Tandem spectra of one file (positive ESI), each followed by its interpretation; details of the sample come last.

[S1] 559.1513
# MINOR [≤ 15 %]
85.029 [C4H5O2+], 99.057, 137.991, 142.937, 156.977, 160.042, 176.002, 177.041, 199.930, 203.944, 211.016, 213.124, 233.931, 239.077, 242.114, 245.064, 250.012, 254.105, 285.084, 315.988, 327.172, 342.010, 342.049, 353.140, 400.972, 416.951, 438.804, 441.006, 443.016, 448.041, 451.236, 496.865, 540.220
# MODERATE [15–50 %]
137.047 [C5H5N4O+], 291.070
# MAJOR [> 50 %]
159.029
Result: Ion formula C20H24N8NaO10+; adduct and structure open. This scan alone may not settle the call. Observed at 0.8 min.
Possible structures for C10H12N4O5 [2M+Na]+ (probability): Inosine, O=c1nc[nH]c2c1ncn2C1OC(CO)C(O)C1O: 0.30; none of these: 0.70

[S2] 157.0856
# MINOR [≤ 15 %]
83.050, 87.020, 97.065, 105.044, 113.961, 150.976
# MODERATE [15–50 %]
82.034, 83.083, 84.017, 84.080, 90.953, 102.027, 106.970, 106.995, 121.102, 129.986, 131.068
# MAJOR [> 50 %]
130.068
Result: Losses from the precursor: C2H4O2 to 97.065. Fragments with one fitting formula: 84.080 C5H10N+. Possible markers: 84.080 (lysine or pipecolate immonium). Observed at 2.2 min.

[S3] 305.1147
# MINOR [≤ 15 %]
80.049 [C5H6N+], 84.079, 86.097 [C5H12N+], 87.099, 110.070, 118.064, 122.058, 128.068, 129.105, 130.035, 131.067, 133.045, 144.086, 151.046, 154.054, 157.057, 168.137, 171.081 [C12H11O+], 177.036, 208.108, 217.044, 286.141
# MODERATE [15–50 %]
81.070 [C6H9+], 83.048, 105.042, 132.082 [C9H10N+], 137.045 [C4H9O5+], 142.070, 146.063, 160.077 [C10H10NO+], 199.088 [C12H11N2O+], 245.094 [C13H13N2O3+], 305.115 [C15H17N2O5+ precursor]
# MAJOR [> 50 %]
130.065 [C9H8N+], 132.044 [C8H6NO+], 158.063
Result: Ion formula probably C15H17N2O5+. Observed at 2.4 min.

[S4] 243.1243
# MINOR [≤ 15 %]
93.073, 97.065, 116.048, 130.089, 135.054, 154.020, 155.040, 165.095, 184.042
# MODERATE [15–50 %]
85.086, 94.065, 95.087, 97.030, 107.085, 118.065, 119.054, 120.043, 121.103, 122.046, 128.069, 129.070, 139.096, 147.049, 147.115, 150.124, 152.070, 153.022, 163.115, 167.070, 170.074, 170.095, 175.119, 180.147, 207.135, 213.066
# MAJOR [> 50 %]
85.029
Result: Losses from the precursor: C6H10O4 to 97.065. Fragments with one fitting formula: 121.103 C9H13+, 97.030 C5H5O2+, 85.029 C4H5O2+. Observed at 2.5 min.

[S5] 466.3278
# MINOR [≤ 15 %]
81.070 [C6H9+], 84.082 [C5H10N+], 86.092, 91.055 [C7H7+], 92.047, 95.045, 99.990, 105.069 [C8H9+], 110.068, 123.116, 125.062, 133.086, 139.074, 140.072 [C7H10NO2+], 140.142, 155.015, 164.997, 205.093, 218.120 [C13H16NO2+], 221.133 [C17H17+], 253.166, 294.254, 295.318, 309.686, 312.328 [C20H42NO+], 352.154, 393.312 [C21H46O4P+], 434.158, 448.319 [C23H47NO5P+], 466.334 [C23H49NO6P+ precursor]
# MODERATE [15–50 %]
89.061, 98.987, 123.055, 283.176, 463.303
# MAJOR [> 50 %]
294.319 [C20H40N+]
Result: Tentatively the lipid LPE O-18:1 (C23H48NO6P, [M+H]+). Observed at 3.8 min.

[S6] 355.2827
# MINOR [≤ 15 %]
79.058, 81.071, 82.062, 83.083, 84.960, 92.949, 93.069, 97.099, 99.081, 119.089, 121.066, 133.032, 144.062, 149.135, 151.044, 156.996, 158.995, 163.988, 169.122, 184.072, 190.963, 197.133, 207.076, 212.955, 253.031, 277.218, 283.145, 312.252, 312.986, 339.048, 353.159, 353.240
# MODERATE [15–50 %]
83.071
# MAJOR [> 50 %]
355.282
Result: Fragments with one fitting formula: 121.066 C8H9O+, 81.071 C6H9+. Observed at 4.0 min.

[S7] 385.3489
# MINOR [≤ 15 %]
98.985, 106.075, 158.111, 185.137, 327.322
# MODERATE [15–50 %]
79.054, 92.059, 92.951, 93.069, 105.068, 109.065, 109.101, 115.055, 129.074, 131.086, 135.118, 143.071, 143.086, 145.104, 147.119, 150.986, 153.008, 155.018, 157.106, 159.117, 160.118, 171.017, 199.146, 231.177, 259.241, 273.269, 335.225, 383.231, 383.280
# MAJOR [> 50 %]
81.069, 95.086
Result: Ion formula C27H45O+; adduct and structure open. Observed at 4.4 min.

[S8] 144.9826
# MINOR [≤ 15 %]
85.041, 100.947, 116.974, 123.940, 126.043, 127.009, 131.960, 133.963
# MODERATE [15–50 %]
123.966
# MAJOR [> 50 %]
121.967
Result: Likely inorganic or metal-containing ion. Observed at 5.2 min.

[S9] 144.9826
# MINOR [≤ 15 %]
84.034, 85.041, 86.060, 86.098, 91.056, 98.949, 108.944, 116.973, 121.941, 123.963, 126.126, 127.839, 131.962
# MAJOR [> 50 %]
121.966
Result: Likely inorganic or metal-containing ion. Observed at 5.7 min.

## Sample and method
Source: Mus musculus
Mass spectrometer: maXis
Material: heart tissue
Health: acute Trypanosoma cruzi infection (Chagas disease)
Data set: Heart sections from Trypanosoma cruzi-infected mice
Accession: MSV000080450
